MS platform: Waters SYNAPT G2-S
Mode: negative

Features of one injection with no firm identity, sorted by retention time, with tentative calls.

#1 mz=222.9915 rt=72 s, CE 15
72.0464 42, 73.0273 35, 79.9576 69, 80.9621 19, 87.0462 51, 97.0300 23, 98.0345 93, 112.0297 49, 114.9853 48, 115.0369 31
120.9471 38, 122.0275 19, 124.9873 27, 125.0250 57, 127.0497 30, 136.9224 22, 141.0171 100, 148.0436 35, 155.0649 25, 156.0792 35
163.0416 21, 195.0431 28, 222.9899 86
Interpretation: Ion formula probably C6H7O7S-. This scan alone may not settle the call. Much of the strong signal is not assigned to this ion.

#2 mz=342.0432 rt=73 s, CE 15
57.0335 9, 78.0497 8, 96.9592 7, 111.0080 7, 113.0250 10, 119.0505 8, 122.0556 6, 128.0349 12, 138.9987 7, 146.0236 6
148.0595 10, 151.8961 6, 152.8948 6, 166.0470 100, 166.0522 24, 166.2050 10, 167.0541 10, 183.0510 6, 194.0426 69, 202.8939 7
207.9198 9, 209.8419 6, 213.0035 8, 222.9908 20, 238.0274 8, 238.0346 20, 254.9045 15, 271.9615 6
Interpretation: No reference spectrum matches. No confident formula.

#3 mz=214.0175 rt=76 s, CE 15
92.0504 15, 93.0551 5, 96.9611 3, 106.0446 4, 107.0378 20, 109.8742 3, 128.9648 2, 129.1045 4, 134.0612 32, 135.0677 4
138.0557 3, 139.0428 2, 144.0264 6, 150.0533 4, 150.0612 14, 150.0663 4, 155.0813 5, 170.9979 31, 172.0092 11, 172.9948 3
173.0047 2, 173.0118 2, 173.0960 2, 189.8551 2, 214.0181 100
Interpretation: Ion formula probably C8H8NO4S-. This scan alone may not settle the call.

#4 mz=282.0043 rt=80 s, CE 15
71.0151 2 C3H3O2-, 72.0100 8 C2H2NO2-, 89.0091 2, 102.9469 3 NaO3S-, 106.0428 11, 107.0506 31 C7H7O-, 112.0020 6 C2H3NNaO3-, 119.0520 6, 123.0443 2 C7H7O2-, 134.0611 7 C8H8NO-
135.0624 3, 144.0330 2, 145.0252 2, 148.9839 2, 176.9776 2, 187.0001 3, 187.0065 12 C7H7O4S- (C2H2NNaO2 lost), 187.0116 4, 188.0139 3, 189.0016 3
191.8592 2, 202.0474 40 C9H9NNaO3- (SO3 lost), 203.0523 3, 208.9905 3, 209.9923 4, 214.0176 3, 218.0400 2, 282.0036 100 C9H9NNaO6S- precursor
Interpretation: [M+Na-2H]- of C9H11NO6S; best candidate, uncertain: tyrosine O-sulfate, NC(Cc1ccc(OS(=O)(=O)O)cc1)C(=O)O. Another ion of the same compound would help confirm this.

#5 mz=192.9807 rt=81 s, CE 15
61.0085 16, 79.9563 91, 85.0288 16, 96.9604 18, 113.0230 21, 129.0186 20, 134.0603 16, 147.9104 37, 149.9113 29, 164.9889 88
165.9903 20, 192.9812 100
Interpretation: Composition C5H5O6S-; not identified further. This scan alone may not settle the call.

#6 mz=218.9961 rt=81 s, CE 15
80.9579 6, 111.0745 7, 123.0091 40, 123.0135 11, 123.1623 3, 124.0163 100, 136.0403 5, 139.0409 18 C7H7O3- (SO3 lost), 161.0417 10, 172.8788 4
218.9962 10 C7H7O6S- precursor
Interpretation: Ion C7H7O6S-, likely [M-H]- of C7H8O6S; structure open.

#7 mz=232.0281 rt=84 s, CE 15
78.9584 6, 88.0096 4, 96.9612 4, 108.1121 4, 122.0362 27, 123.0429 8, 138.9442 5, 140.0100 7, 144.0461 7, 148.0354 4
152.0715 100 C8H10NO2- (SO3 lost), 153.0161 4, 172.9769 4, 191.0017 5 C6H7O5S- (C2H3N lost)
Interpretation: Ion C8H10NO5S-, likely [M-H]- of C8H11NO5S; structure open. This scan alone may not settle the call.
Structure candidates for C8H11NO5S [M-H]-, most likely first: [3-(2-amino-1-hydroxyethyl)phenyl] hydrogen sulfate, NCC(O)c1cccc(OS(=O)(=O)O)c1, p=0.07; dopamine 3-O-sulfate, NCCc1ccc(O)c(OS(=O)(=O)O)c1, p=0.07; dopamine 4-O-sulfate, NCCc1ccc(OS(=O)(=O)O)c(O)c1, p=0.06; other, p=0.80

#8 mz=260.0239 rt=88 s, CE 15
93.0369 20, 98.0282 14, 99.9224 8, 115.9452 8, 116.9890 10, 119.0509 100 C8H7O-, 120.0506 17, 120.0570 12, 121.0296 10 C7H5O2-, 135.0429 9
136.0462 7, 136.0779 10 C8H10NO-, 147.0312 9 C5H7O5-, 150.0642 12, 151.0370 12, 163.0394 35 C9H7O3- (H3NO3S lost), 164.0473 27, 164.0815 9, 178.0888 7, 180.0659 57 C9H10NO3- (piece *Oc1ccc(CC(N)C(=O)O)cc1)
198.0624 10, 199.0101 53, 215.0004 30 C8H7O5S- (CH3NO lost), 217.1184 9, 260.0237 19 C9H10NO6S- precursor
Interpretation: [M-H]- of C9H11NO6S, probably tyrosine O-sulfate, NC(Cc1ccc(OS(=O)(=O)O)cc1)C(=O)O.
Structure candidates for C9H11NO6S [M-H]-, most likely first: tyrosine O-sulfate, NC(Cc1ccc(OS(=O)(=O)O)cc1)C(=O)O, p=0.70; other, p=0.30

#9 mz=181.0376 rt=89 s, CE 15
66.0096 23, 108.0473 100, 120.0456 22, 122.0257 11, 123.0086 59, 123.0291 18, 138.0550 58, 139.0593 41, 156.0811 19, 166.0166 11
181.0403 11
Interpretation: Composition C6H5N4O3-; not identified further. This scan alone may not settle the call. Much of the strong signal is not assigned to this ion.

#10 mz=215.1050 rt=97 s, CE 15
83.0626 15 C4H7N2-, 95.0142 12 C5H3O2-, 112.0799 16, 114.0522 11, 116.0757 10, 121.0267 12 C2H5N2O4- (C7H10 lost), 123.0066 24, 123.0114 16, 124.0154 70, 125.0740 8
129.1043 28 C6H13N2O- (C3H2O3 lost), 131.0822 39 C5H11N2O2- (C4H4O2 lost), 133.0117 14, 139.0408 15 C7H7O3- (C2H8N2O lost), 147.0691 8, 149.0451 8, 157.0780 7, 170.9990 19, 173.0928 100 C7H13N2O3- (C2H2O lost), 203.8533 12
Interpretation: [M-H]- of C9H16N2O4; best candidate, uncertain: 2,5-Bis(acetylamino)pentanoic acid, CC(=O)NCCCC(NC(C)=O)C(=O)O.
Structure candidates for C9H16N2O4 [M-H]-, most likely first: 2,5-Bis(acetylamino)pentanoic acid, CC(=O)NCCCC(NC(C)=O)C(=O)O, p=0.54; other, p=0.46

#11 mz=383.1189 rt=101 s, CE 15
71.0127 5 C3H3O2-, 83.0517 6 C5H7O-, 85.0300 16 C4H5O2-, 88.0170 4, 95.0143 7 C5H3O2-, 96.0209 4, 99.0461 2 C5H7O2-, 101.0243 7 C4H5O3-, 112.9837 2, 113.0254 15 C5H5O3-
115.0043 5 C4H3O4-, 129.0195 6 C5H5O4-, 134.0464 5, 135.0508 3, 151.1265 2, 157.0157 5 C6H5O5-, 160.0326 3, 162.0793 2, 167.0164 4, 172.9920 3
175.0221 3, 181.0372 16, 206.0679 3, 207.0869 16 C8H15O6-, 220.9599 4, 320.9641 3, 323.0983 8 C12H19O10- (C2H4O2 lost), 383.1195 100 C14H23O12- precursor
Interpretation: Ion formula probably C14H23O12-.

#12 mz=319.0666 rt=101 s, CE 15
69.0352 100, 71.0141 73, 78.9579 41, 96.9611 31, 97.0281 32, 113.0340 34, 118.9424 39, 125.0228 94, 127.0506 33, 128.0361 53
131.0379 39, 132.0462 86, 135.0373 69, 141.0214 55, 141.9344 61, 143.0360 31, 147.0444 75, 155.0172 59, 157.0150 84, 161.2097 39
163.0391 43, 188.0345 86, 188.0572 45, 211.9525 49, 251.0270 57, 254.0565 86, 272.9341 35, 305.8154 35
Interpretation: Ion formula probably C12H15O10-. This scan alone may not settle the call. Much of the strong signal is not assigned to this ion.

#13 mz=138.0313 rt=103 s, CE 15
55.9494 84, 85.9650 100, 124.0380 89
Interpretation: Ion formula probably C5H4N3O2-. This scan alone may not settle the call. Much of the strong signal is not assigned to this ion.

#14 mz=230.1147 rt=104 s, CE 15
97.0778 6 C5H9N2-, 117.9995 10, 132.0457 7 C8H6NO- (CH10N2O3 lost), 134.0584 8, 138.9422 5, 143.0500 11, 143.1192 5 C7H15N2O- (C2HNO3 lost), 145.0977 100 C6H13N2O2- (C3H3NO2 lost), 145.1270 5, 146.1032 10
150.0592 6, 152.0720 8 C8H10NO2- (CH6N2O2 lost), 153.0183 8, 154.0481 9, 187.1056 14, 187.1107 14, 188.1050 7 C7H14N3O3- (C2H2O lost), 188.1162 8, 199.1492 8
Interpretation: [M-H]- of C9H17N3O4, probably N-acetylhomocitrulline, CC(=O)NC(CCCCNC(N)=O)C(=O)O.
Structure candidates for C9H17N3O4 [M-H]-, most likely first: N-acetylhomocitrulline, CC(=O)NC(CCCCNC(N)=O)C(=O)O, p=0.72; other, p=0.28

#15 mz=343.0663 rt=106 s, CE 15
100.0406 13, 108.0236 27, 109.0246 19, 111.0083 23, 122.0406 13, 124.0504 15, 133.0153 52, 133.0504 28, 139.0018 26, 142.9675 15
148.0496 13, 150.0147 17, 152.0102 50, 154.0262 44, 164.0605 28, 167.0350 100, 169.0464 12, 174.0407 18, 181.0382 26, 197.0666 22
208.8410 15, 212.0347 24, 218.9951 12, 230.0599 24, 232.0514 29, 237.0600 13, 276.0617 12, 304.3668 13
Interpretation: Ion formula probably C14H15O10-. This scan alone may not settle the call.

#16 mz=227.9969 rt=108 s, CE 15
120.0457 15 C7H6NO-, 147.0292 3, 147.0345 4, 148.0407 100 C8H6NO2- (SO3 lost), 149.0436 11, 227.9988 6 C8H6NO5S- precursor
Interpretation: Ion C8H6NO5S-, likely [M-H]- of C8H7NO5S; structure open. This scan alone may not settle the call.

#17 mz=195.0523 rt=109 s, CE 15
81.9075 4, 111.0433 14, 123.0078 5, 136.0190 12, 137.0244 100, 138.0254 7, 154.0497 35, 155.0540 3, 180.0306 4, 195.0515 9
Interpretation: Ion C7H7N4O3-, likely [M-H]- of C7H8N4O3; structure open.

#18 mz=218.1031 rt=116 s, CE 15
71.0488 13, 75.9916 3, 79.9580 9, 87.0112 4, 88.0407 7 C3H6NO2-, 91.0228 5, 93.0349 100 C6H5O-, 94.0384 23, 95.0142 11 C5H3O2-, 97.0286 8 C5H5O2-
99.0459 13 C5H7O2-, 113.0243 14 C5H5O3-, 116.0694 4, 121.0293 5 C7H5O2- (C2H11NO3 lost), 123.0087 31, 124.0166 40, 133.0428 4, 137.0242 47 C7H5O3- (C2H11NO2 lost), 137.0737 4, 138.0259 9
139.0272 3, 139.0394 12 C7H7O3- (C2H9NO2 lost), 140.0398 3, 141.0191 7 C6H5O4- (C3H11NO lost), 144.0431 8, 146.0815 50 C6H12NO3- (C3H4O2 lost), 203.9729 4, 218.1034 6 C9H16NO5- precursor
Interpretation: [M-H]- of C9H17NO5; best candidate, uncertain: pantothenic acid, CC(C)(CO)C(O)C(=O)NCCC(=O)O.
Structure candidates for C9H17NO5 [M-H]-, most likely first: pantothenic acid, CC(C)(CO)C(O)C(=O)NCCC(=O)O, p=0.70; other, p=0.30

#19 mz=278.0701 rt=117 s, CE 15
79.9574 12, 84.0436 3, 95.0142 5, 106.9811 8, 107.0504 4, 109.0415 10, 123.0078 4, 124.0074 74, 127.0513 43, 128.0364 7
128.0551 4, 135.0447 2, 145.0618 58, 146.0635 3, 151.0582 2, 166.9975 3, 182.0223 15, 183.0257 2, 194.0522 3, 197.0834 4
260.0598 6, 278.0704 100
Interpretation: Composition C10H16NO6S-; not identified further. This scan alone may not settle the call.
